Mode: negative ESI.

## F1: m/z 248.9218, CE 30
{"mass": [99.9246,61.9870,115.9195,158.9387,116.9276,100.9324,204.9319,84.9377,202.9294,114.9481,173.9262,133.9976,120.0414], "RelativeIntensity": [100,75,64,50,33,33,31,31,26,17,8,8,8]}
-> Reads as inorganic or metal-containing ion. Confidence 0.80. RT 14.8 min.

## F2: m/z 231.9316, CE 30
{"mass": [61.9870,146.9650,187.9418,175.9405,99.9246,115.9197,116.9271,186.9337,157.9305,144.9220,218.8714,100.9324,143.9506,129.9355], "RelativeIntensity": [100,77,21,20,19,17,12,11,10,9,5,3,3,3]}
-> Reads as inorganic or metal-containing ion. Confidence 0.80. The spectrum may be mixed. RT 14.7 min.

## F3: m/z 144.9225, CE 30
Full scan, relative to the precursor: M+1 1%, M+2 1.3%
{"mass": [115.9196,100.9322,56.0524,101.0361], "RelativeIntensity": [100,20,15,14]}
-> Reads as inorganic or metal-containing ion. Confidence 0.80. RT 14.6 min.

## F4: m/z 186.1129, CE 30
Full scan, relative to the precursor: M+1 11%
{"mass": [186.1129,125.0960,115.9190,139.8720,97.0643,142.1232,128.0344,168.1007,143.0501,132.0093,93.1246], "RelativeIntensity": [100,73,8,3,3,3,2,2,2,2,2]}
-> Tentatively 9-amino-9-oxononanoic acid, NC(=O)CCCCCCCC(=O)O (C9H17NO3, [M-H]-). Class: Fatty Acyls. Confidence 0.50. RT 14.7 min.
Ranked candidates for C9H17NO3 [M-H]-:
  9-amino-9-oxononanoic acid, NC(=O)CCCCCCCC(=O)O (0.50)
  8-amino-2-methyl-8-oxooctanoic acid, CC(CCCCCC(N)=O)C(=O)O (0.04)
  not listed (0.46)
Assigned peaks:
  186.1129: C9H16NO3- (precursor)
  125.0960: C8H13O- (CH3NO2 lost)

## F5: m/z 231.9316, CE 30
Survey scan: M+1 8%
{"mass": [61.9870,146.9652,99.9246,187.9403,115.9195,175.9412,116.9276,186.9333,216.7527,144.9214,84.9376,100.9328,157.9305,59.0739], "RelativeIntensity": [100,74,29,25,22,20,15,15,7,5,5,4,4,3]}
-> Reads as inorganic or metal-containing ion. Confidence 0.80. RT 14.8 min.

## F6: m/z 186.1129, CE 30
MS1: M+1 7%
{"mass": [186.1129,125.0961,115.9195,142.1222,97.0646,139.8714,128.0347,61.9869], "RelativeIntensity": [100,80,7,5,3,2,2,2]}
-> Tentatively 9-amino-9-oxononanoic acid, NC(=O)CCCCCCCC(=O)O (C9H17NO3, [M-H]-). Class: Fatty Acyls. Confidence 0.50. RT 14.9 min.
Ranked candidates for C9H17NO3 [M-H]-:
  9-amino-9-oxononanoic acid, NC(=O)CCCCCCCC(=O)O (0.50)
  8-amino-2-methyl-8-oxooctanoic acid, CC(CCCCCC(N)=O)C(=O)O (0.04)
  not listed (0.46)
Assigned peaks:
  186.1129: C9H16NO3- (precursor)
  142.1222: C8H16NO- (CO2 lost)
  125.0961: C8H13O- (CH3NO2 lost)

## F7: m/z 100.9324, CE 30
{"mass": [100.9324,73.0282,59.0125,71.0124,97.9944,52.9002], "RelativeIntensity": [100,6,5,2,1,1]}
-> Unknown. RT 14.7 min.

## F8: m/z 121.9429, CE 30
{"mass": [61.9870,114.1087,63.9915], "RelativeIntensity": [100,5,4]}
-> Reads as inorganic or metal-containing ion. A better scan would help confirm this. Confidence 0.75. RT 14.8 min.

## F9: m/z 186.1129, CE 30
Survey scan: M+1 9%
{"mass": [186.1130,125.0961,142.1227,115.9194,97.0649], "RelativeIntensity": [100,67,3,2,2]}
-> Tentatively 9-amino-9-oxononanoic acid, NC(=O)CCCCCCCC(=O)O (C9H17NO3, [M-H]-). Class: Fatty Acyls. Confidence 0.50. RT 14.9 min.
Ranked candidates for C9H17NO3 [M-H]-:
  9-amino-9-oxononanoic acid, NC(=O)CCCCCCCC(=O)O (0.50)
  8-amino-2-methyl-8-oxooctanoic acid, CC(CCCCCC(N)=O)C(=O)O (0.04)
  not listed (0.46)
Assigned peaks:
  186.1130: C9H16NO3- (precursor)
  142.1227: C8H16NO- (CO2 lost)
  125.0961: C8H13O- (CH3NO2 lost)

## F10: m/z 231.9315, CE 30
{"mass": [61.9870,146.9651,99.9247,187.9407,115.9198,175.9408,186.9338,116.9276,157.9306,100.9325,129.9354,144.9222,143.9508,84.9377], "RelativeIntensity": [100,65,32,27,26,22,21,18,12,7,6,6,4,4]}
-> Reads as inorganic or metal-containing ion. Confidence 0.80. RT 14.9 min.

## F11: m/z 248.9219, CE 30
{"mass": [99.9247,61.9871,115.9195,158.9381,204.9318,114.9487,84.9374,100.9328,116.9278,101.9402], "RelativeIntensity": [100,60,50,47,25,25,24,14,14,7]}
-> Reads as inorganic or metal-containing ion. Confidence 0.80. RT 15.0 min.

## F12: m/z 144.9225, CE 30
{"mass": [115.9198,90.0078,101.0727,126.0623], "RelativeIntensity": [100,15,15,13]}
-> Reads as inorganic or metal-containing ion. A better scan would help confirm this. Confidence 0.75. RT 14.9 min.

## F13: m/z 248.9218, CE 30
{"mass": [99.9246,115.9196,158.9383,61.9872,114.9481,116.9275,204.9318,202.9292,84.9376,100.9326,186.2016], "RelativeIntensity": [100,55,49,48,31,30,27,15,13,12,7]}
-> Reads as inorganic or metal-containing ion. Confidence 0.80. RT 14.7 min.

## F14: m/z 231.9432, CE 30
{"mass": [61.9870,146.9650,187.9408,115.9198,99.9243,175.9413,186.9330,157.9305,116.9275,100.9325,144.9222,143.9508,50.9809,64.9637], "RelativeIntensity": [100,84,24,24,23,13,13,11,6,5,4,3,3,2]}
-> Reads as inorganic or metal-containing ion. Confidence 0.80. The spectrum may be mixed. RT 14.7 min.

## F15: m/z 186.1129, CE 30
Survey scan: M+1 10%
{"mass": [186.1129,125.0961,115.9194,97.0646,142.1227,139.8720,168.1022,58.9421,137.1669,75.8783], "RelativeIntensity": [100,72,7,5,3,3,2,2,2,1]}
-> Tentatively 9-amino-9-oxononanoic acid, NC(=O)CCCCCCCC(=O)O (C9H17NO3, [M-H]-). Class: Fatty Acyls. Confidence 0.50. RT 14.8 min.
Ranked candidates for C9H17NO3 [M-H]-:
  9-amino-9-oxononanoic acid, NC(=O)CCCCCCCC(=O)O (0.50)
  8-amino-2-methyl-8-oxooctanoic acid, CC(CCCCCC(N)=O)C(=O)O (0.04)
  not listed (0.46)
Assigned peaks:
  186.1129: C9H16NO3- (precursor)
  142.1227: C8H16NO- (CO2 lost)
  125.0961: C8H13O- (CH3NO2 lost)
  97.0646: C6H9O- (C3H7NO2 lost)

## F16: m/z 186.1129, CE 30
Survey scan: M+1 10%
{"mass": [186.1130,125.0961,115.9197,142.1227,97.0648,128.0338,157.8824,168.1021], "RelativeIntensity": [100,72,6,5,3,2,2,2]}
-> Tentatively 9-amino-9-oxononanoic acid, NC(=O)CCCCCCCC(=O)O (C9H17NO3, [M-H]-). Class: Fatty Acyls. Confidence 0.50. RT 14.8 min.
Ranked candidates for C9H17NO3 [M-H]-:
  9-amino-9-oxononanoic acid, NC(=O)CCCCCCCC(=O)O (0.50)
  8-amino-2-methyl-8-oxooctanoic acid, CC(CCCCCC(N)=O)C(=O)O (0.04)
  not listed (0.46)
Assigned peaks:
  186.1130: C9H16NO3- (precursor)
  142.1227: C8H16NO- (CO2 lost)
  125.0961: C8H13O- (CH3NO2 lost)
  97.0648: C6H9O- (C3H7NO2 lost)

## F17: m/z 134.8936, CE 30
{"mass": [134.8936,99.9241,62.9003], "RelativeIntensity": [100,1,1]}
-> Reads as inorganic or metal-containing ion. Confidence 0.80. RT 14.6 min.

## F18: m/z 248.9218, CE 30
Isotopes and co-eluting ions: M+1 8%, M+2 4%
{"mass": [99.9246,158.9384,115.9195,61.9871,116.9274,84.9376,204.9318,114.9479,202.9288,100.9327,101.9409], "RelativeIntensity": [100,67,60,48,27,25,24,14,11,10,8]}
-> Reads as inorganic or metal-containing ion. Confidence 0.80. RT 14.9 min.

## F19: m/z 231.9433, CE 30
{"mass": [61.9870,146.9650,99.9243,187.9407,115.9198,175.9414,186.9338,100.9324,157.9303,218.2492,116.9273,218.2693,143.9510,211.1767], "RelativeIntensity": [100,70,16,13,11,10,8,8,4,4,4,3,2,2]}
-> Reads as inorganic or metal-containing ion. Confidence 0.80. RT 14.6 min.

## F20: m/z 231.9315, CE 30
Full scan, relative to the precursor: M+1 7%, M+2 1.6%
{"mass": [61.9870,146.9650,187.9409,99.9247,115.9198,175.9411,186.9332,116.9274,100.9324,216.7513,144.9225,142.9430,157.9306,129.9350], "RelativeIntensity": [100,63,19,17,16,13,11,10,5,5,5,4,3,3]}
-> Reads as inorganic or metal-containing ion. Confidence 0.80. RT 14.7 min.

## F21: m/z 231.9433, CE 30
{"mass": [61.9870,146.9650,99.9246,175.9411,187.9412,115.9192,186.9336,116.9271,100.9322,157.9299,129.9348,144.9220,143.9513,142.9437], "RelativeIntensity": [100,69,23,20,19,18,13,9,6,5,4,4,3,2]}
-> Reads as inorganic or metal-containing ion. Confidence 0.80. The spectrum may be mixed. RT 14.8 min.

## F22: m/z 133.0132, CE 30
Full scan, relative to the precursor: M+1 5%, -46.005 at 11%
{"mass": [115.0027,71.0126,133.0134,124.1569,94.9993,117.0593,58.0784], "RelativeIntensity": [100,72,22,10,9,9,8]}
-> Neutral losses: H2O to 115.0027. Small ions: 115.0027 C4H3O4-, 71.0126 C3H3O2-. RT 14.8 min.

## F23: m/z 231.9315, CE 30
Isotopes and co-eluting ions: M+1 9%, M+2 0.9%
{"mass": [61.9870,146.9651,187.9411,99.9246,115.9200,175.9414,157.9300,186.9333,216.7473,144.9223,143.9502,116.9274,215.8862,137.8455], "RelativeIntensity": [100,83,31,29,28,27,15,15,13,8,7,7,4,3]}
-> Reads as inorganic or metal-containing ion. Confidence 0.80. RT 14.9 min.

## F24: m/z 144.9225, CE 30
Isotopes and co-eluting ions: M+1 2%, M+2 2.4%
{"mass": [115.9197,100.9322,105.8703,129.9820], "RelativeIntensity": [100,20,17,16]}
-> Reads as inorganic or metal-containing ion. Confidence 0.65. RT 15.0 min.

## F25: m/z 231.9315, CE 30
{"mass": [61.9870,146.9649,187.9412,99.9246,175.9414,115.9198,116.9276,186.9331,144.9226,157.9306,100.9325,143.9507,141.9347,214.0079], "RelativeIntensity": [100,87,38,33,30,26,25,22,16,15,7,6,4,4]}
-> Reads as inorganic or metal-containing ion. Confidence 0.80. RT 15.0 min.

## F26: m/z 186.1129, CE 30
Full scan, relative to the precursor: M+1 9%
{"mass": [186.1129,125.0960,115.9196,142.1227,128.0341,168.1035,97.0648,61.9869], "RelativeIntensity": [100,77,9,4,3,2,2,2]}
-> Tentatively 9-amino-9-oxononanoic acid, NC(=O)CCCCCCCC(=O)O (C9H17NO3, [M-H]-). Class: Fatty Acyls. Confidence 0.50. RT 14.7 min.
Ranked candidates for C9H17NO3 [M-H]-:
  9-amino-9-oxononanoic acid, NC(=O)CCCCCCCC(=O)O (0.50)
  8-amino-2-methyl-8-oxooctanoic acid, CC(CCCCCC(N)=O)C(=O)O (0.04)
  not listed (0.46)
Assigned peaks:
  186.1129: C9H16NO3- (precursor)
  142.1227: C8H16NO- (CO2 lost)
  125.0960: C8H13O- (CH3NO2 lost)

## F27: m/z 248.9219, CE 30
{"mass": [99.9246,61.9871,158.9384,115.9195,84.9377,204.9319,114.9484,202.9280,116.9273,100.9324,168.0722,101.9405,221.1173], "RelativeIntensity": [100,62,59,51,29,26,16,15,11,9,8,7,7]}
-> Reads as inorganic or metal-containing ion. Confidence 0.80. RT 14.9 min.

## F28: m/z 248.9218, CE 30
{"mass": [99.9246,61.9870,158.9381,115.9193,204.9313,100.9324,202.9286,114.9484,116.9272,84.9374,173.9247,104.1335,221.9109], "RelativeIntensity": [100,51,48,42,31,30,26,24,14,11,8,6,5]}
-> Reads as inorganic or metal-containing ion. Confidence 0.80. RT 14.8 min.

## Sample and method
Organism: Arabidopsis thaliana
MS platform: Thermo Q Exactive HF hybrid Orbitrap
Preparation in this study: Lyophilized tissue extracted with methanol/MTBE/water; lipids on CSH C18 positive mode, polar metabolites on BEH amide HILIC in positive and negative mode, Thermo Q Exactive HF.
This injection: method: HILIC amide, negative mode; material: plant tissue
Project: Arabidopsis Nit1 knockout metabolomics
